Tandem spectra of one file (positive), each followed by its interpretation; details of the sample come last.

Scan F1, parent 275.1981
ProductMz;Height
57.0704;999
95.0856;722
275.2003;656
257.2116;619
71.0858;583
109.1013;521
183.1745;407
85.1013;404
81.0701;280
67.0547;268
Tentative composition C18H27O2+. Estimated probability 0.80. Retention time: 4.1 min.

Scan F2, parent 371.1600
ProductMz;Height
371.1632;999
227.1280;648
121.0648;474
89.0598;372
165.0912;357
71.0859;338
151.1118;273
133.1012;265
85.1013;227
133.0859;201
By mass alone: 133.1012 C10H13+, 89.0598 C4H9O2+, 71.0859 C5H11+. Ranked ion formulas (unconfirmed): C20H23N2O5+ 0.55. The first would be C20H22N2O5 as [M+H]+. Retention time: 4.5 min.

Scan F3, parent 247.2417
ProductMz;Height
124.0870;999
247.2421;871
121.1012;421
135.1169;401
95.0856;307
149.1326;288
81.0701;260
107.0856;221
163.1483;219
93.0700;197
Ion formula C18H31+; adduct and structure open. Estimated probability 1.00. Retention time: 4.6 min.
Structure candidates, most likely first: octadeca-7,9,12-trien-6-ol, CCCCCC=CCC=CC=CC(O)CCCCC as [M+H-H2O]+: 0.16 | octadeca-9,12,15-trien-8-ol, CCC=CCC=CCC=CC(O)CCCCCCC as [M+H-H2O]+: 0.08 | octadeca-3,6,9,12-tetraene, CCC=CCC=CCC=CCC=CCCCCC as [M+H]+: 0.06 | none of these: 0.70

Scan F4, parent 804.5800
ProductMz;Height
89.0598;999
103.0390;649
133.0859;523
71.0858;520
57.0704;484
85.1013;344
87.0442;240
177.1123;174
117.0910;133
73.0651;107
By mass alone: 103.0390 C4H7O3+, 89.0598 C4H9O2+, 71.0858 C5H11+. Retention time: 4.7 min.

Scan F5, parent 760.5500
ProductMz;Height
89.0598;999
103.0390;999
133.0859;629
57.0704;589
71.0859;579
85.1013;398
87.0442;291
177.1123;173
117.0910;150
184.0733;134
By mass alone: 103.0390 C4H7O3+, 89.0598 C4H9O2+, 57.0704 C4H9+. Retention time: 4.7 min.

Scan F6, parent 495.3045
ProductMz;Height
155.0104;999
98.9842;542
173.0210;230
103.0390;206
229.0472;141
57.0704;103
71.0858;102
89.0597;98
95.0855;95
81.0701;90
Likely formula C24H47O8P ([M+H]+, ion C24H48O8P+). Likely class: Glycerophospholipids. Estimated probability 0.96. Retention time: 4.7 min.

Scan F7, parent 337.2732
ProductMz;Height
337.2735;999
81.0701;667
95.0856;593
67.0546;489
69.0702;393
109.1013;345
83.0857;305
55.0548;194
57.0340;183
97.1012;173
Likely the lipid MG 18:2 (C21H38O4, [M+H-H2O]+). Estimated probability 0.70. Retention time: 4.8 min.

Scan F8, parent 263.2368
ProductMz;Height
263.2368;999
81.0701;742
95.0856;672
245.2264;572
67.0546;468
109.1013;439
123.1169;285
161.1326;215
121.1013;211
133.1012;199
Neutral losses: H2O to 245.2264. Ion formula C18H31O+; adduct and structure open. Estimated probability 1.00. Retention time: 4.8 min.

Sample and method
Species: Homo sapiens
MS platform: Q Exactive
Study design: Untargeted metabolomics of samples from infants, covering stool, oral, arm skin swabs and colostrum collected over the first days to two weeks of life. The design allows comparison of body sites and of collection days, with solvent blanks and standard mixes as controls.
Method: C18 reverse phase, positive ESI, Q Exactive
Time: day 14
Material: feces
Extract: ethanol-water (9:1)
Keywords: SEED, untargeted metabolomics, fecal
MassIVE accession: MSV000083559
